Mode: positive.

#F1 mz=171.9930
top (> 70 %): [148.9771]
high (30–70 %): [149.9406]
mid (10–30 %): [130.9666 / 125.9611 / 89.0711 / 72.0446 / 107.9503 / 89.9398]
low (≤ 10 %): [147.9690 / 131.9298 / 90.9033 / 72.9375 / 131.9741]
Likely inorganic or metal-containing ion. (p = 0.80). tR 4 s.

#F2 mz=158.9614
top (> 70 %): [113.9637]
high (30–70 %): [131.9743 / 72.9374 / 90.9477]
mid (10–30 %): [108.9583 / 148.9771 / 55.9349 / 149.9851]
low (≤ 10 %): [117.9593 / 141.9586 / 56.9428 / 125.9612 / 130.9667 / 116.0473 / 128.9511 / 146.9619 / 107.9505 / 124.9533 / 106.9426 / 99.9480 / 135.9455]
Likely inorganic or metal-containing ion. (p = 0.80). tR 15 s.

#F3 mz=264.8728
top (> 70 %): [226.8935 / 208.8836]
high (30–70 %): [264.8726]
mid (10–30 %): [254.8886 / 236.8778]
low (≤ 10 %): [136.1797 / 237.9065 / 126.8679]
Likely inorganic or metal-containing ion. (p = 0.80). tR 5 s.

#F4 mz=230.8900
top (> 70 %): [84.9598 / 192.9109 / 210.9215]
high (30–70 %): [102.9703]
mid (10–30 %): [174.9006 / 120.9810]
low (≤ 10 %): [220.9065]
Likely inorganic or metal-containing ion. (p = 0.80). tR 11 s.

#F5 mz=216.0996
top (> 70 %): [157.0261 [C8H6NaO2+ loss of C3H9N]]
mid (10–30 %): [84.9598 / 216.0997 [C11H15NNaO2+ precursor]]
low (≤ 10 %): [136.9044 / 121.9098 / 144.9875 / 188.9191]
Ion C11H15NNaO2+, likely [M+Na]+ of C11H15NO2; structure open. (p = 0.73). tR 16 s.

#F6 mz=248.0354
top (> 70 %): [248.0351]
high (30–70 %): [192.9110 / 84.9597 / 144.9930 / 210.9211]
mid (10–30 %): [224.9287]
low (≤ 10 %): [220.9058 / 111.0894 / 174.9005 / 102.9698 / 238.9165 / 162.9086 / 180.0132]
Likely inorganic or metal-containing ion. (p = 0.80). tR 17 s.

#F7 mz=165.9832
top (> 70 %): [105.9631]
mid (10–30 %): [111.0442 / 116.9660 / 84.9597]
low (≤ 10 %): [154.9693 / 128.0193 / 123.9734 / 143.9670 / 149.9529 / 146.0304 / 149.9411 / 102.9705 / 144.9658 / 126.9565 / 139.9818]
Likely inorganic or metal-containing ion. (p = 0.80). tR 15 s.

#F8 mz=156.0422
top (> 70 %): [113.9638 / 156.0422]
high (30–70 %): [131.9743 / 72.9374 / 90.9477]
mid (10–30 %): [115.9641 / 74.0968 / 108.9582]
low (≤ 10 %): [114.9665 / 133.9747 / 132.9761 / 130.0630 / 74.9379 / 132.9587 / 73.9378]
Likely inorganic or metal-containing ion. A better scan would help confirm this. (p = 0.78). tR 15 s.

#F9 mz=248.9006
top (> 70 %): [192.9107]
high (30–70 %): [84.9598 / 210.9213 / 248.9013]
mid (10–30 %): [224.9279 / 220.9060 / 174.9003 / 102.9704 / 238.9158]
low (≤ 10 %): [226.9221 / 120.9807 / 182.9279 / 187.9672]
Likely inorganic or metal-containing ion. (p = 0.80). tR 5 s.

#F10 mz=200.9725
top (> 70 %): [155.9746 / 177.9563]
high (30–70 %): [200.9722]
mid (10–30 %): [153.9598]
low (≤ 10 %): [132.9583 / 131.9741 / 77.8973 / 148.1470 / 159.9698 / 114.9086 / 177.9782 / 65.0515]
Likely inorganic or metal-containing ion. (p = 0.80). tR 3 s.

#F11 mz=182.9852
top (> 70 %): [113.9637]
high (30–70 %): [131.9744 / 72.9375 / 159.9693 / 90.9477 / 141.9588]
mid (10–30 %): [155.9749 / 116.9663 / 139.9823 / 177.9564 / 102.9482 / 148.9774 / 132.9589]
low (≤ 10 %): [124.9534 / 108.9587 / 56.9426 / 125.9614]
Likely inorganic or metal-containing ion. (p = 0.80). tR 4 s.

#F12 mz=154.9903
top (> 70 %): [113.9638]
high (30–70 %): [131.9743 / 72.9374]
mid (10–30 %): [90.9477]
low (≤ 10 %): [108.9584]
Likely inorganic or metal-containing ion. (p = 0.80). tR 5 s.

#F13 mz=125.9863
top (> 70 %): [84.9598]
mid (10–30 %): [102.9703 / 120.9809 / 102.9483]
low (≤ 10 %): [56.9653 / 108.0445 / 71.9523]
Likely inorganic or metal-containing ion. (p = 0.80). tR 8 s.

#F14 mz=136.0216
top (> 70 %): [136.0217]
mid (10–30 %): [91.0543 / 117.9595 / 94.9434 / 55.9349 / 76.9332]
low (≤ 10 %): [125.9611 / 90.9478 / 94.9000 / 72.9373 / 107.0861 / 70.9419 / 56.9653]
Likely inorganic or metal-containing ion. (p = 0.80). tR 3 s.

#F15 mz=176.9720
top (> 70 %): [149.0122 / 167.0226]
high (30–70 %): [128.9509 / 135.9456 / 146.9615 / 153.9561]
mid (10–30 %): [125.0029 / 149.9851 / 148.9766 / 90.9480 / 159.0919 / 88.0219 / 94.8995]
Likely inorganic or metal-containing ion. (p = 0.80). tR 4 s.

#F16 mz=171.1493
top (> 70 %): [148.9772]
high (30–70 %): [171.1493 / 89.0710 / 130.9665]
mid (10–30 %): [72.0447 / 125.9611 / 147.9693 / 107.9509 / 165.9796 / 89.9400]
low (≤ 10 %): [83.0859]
Best ion formula, uncertain: C9H19N2O+. Some main peaks are unassigned, so the spectrum may be mixed. tR 7 s.

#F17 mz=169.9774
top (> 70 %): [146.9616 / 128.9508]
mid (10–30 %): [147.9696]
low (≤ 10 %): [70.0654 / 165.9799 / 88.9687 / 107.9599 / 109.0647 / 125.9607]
Likely inorganic or metal-containing ion. (p = 0.80). tR 7 s.

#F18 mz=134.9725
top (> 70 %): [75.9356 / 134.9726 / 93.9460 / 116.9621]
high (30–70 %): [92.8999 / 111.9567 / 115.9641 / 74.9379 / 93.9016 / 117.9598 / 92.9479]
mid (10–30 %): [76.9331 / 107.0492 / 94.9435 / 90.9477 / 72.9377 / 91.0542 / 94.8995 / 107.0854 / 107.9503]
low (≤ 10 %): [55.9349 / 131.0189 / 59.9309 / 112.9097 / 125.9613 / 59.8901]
Likely inorganic or metal-containing ion. (p = 0.80). tR 15 s.

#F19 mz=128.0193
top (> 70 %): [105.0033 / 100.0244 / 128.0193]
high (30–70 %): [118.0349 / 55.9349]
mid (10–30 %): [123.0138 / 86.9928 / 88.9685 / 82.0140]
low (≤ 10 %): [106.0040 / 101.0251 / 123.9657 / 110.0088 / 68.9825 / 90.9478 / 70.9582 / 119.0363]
Probably not a sample metabolite as such: magnesium adduct ion, MgC3H6NO3+. (p = 0.73). tR 14 s.

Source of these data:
Mass spectrometer: Q Exactive
Sample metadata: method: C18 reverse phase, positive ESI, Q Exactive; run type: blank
Title: ONR Primary Bile acids
Repository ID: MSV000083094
